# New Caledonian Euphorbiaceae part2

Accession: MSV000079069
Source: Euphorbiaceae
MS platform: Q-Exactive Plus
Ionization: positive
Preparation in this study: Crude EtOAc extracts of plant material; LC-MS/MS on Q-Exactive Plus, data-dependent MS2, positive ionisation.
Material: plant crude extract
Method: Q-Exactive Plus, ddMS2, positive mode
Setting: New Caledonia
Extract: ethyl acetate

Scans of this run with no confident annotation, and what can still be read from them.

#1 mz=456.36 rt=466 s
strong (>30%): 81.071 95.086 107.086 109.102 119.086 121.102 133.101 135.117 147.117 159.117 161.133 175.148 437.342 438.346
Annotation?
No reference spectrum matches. No formula scored well. By mass alone: 161.133 C12H17+, 159.117 C12H15+, 147.117 C11H15+, 119.086 C9H11+, 109.102 C8H13+, 107.086 C8H11+, 95.086 C7H11+, 81.071 C6H9+.

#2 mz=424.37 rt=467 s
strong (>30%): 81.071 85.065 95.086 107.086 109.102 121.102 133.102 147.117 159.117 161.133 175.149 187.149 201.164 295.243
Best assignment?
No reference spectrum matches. No formula scored well. By mass alone: 161.133 C12H17+, 159.117 C12H15+, 147.117 C11H15+, 109.102 C8H13+, 107.086 C8H11+, 95.086 C7H11+.

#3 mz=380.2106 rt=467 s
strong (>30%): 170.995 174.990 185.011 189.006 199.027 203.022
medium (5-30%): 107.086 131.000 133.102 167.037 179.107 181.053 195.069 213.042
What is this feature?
Likely metal adduct ion.

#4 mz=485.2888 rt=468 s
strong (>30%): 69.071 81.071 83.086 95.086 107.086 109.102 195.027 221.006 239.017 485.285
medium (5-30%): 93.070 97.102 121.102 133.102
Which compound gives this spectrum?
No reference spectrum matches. No formula scored well. By mass alone: 109.102 C8H13+, 107.086 C8H11+, 97.102 C7H13+, 95.086 C7H11+, 93.070 C7H9+, 83.086 C6H11+, 69.071 C5H9+.

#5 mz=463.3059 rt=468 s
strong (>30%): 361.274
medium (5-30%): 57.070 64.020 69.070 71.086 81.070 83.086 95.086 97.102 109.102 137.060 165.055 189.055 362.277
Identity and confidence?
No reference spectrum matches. No formula scored well. By mass alone: 109.102 C8H13+, 97.102 C7H13+, 95.086 C7H11+, 83.086 C6H11+, 81.070 C6H9+, 71.086 C5H11+, 69.070 C5H9+, 57.070 C4H9+.

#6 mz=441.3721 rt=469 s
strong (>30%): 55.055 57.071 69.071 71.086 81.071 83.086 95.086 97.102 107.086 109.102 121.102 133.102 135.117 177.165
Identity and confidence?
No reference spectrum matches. No formula scored well. By mass alone: 109.102 C8H13+, 107.086 C8H11+, 97.102 C7H13+.

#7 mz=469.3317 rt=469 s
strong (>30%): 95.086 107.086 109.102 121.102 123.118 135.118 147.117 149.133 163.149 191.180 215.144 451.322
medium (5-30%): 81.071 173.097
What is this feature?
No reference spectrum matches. No formula scored well. By mass alone: 163.149 C12H19+, 149.133 C11H17+, 147.117 C11H15+.

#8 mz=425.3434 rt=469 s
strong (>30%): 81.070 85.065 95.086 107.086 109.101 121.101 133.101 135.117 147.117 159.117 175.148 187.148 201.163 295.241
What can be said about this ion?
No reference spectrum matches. No formula scored well. By mass alone: 147.117 C11H15+, 109.101 C8H13+, 107.086 C8H11+, 95.086 C7H11+, 85.065 C5H9O+, 81.070 C6H9+.

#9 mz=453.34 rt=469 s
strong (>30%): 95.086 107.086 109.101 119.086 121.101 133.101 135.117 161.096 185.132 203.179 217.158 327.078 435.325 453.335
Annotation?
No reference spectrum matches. No formula scored well. By mass alone: 161.096 C11H13O+, 119.086 C9H11+, 109.101 C8H13+, 107.086 C8H11+, 95.086 C7H11+.

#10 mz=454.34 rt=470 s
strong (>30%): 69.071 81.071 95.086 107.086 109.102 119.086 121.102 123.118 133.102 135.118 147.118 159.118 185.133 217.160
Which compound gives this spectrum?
Composition C30H45O3+; not identified further. The selected precursor is its M+1 isotope peak.

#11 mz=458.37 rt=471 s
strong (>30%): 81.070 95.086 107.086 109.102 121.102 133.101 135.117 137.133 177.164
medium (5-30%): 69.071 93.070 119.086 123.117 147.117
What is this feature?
Composition C30H49O3+; not identified further. The selected precursor is its M+1 isotope peak.

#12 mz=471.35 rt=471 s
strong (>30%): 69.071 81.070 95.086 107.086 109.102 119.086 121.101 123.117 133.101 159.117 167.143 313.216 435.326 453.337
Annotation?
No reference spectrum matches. No formula scored well. By mass alone: 167.143 C11H19O+, 159.117 C12H15+, 119.086 C9H11+, 109.102 C8H13+, 107.086 C8H11+, 95.086 C7H11+, 81.070 C6H9+, 69.071 C5H9+.

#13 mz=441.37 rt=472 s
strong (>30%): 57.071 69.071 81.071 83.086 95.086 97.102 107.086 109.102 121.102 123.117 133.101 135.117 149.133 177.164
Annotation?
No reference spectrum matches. No formula scored well. By mass alone: 149.133 C11H17+, 109.102 C8H13+, 107.086 C8H11+, 97.102 C7H13+, 95.086 C7H11+, 83.086 C6H11+, 81.071 C6H9+.

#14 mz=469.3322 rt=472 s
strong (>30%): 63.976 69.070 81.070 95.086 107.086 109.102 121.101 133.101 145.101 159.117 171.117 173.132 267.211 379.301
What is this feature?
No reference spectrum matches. No formula scored well. By mass alone: 173.132 C13H17+, 171.117 C13H15+, 159.117 C12H15+, 145.101 C11H13+, 109.102 C8H13+, 107.086 C8H11+, 95.086 C7H11+, 81.070 C6H9+, 69.070 C5H9+.

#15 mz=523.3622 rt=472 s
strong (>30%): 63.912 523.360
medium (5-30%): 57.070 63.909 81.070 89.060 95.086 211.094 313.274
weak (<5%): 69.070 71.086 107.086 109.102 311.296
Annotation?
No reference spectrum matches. No formula scored well. By mass alone: 109.102 C8H13+, 107.086 C8H11+, 95.086 C7H11+, 89.060 C4H9O2+, 81.070 C6H9+, 69.070 C5H9+, 57.070 C4H9+.
